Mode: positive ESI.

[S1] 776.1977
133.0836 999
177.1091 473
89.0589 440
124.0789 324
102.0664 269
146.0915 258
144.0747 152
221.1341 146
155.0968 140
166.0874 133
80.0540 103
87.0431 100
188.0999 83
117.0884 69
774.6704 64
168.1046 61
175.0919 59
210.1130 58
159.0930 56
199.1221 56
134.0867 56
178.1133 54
Low-mass fragments fit 89.0589 C4H9O2+, 87.0431 C4H7O2+. Possible markers: 89.0589 (polyethylene glycol unit). Elutes at 285 s.

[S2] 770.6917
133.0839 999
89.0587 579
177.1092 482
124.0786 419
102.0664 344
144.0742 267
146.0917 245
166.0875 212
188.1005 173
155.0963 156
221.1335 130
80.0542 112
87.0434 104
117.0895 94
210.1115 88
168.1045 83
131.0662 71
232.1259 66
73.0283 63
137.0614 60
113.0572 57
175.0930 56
Low-mass fragments fit 89.0587 C4H9O2+, 87.0434 C4H7O2+, 73.0283 C3H5O2+. Possible markers: 89.0587 (polyethylene glycol unit). Elutes at 285 s.

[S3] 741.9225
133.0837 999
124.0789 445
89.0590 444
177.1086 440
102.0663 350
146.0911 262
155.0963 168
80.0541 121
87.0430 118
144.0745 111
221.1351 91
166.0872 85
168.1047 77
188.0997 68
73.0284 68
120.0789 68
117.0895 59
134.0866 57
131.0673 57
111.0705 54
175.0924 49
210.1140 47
Low-mass fragments fit 89.0590 C4H9O2+, 87.0430 C4H7O2+, 73.0284 C3H5O2+. Possible markers: 89.0590 (polyethylene glycol unit). Elutes at 283 s.

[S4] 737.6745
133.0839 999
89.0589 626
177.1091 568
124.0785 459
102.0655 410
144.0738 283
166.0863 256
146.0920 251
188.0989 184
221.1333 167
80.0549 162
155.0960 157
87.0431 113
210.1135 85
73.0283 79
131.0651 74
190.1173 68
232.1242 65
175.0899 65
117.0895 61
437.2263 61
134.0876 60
Low-mass fragments fit 89.0589 C4H9O2+, 87.0431 C4H7O2+, 73.0283 C3H5O2+. Possible markers: 89.0589 (polyethylene glycol unit). Elutes at 283 s.

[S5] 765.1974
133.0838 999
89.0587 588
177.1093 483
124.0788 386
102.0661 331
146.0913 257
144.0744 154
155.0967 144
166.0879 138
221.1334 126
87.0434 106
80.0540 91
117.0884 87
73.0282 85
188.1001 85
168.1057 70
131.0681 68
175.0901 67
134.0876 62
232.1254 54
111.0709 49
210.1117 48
Low-mass fragments fit 89.0587 C4H9O2+, 87.0434 C4H7O2+, 73.0282 C3H5O2+. Possible markers: 89.0587 (polyethylene glycol unit). Elutes at 284 s.

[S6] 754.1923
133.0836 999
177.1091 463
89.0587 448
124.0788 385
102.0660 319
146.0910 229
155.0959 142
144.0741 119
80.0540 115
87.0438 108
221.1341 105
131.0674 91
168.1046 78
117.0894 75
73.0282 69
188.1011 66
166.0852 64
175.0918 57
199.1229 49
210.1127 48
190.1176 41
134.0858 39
Low-mass fragments fit 89.0587 C4H9O2+, 87.0438 C4H7O2+, 73.0282 C3H5O2+. Possible markers: 89.0587 (polyethylene glycol unit). Elutes at 284 s.

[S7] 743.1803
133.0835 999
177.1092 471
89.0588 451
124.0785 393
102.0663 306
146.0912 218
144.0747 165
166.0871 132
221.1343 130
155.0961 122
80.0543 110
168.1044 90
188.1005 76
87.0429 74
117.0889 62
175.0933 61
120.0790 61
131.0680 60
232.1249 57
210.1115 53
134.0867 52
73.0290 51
Low-mass fragments fit 89.0588 C4H9O2+, 87.0429 C4H7O2+, 73.0290 C3H5O2+. Possible markers: 89.0588 (polyethylene glycol unit). Elutes at 283 s.

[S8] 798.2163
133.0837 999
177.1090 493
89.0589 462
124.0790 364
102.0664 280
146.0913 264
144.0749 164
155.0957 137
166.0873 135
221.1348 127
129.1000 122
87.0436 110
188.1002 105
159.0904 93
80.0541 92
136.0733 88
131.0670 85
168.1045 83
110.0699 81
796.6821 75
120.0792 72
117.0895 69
Low-mass fragments fit 89.0589 C4H9O2+, 87.0436 C4H7O2+. Possible markers: 89.0589 (polyethylene glycol unit). Elutes at 286 s.

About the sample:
Source: Homo sapiens
Instrument: impact
Study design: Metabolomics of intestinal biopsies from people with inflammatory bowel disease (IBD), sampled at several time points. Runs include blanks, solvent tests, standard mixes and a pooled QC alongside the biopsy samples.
Material: intestinal biopsy
Clinical group: inflammatory bowel disease
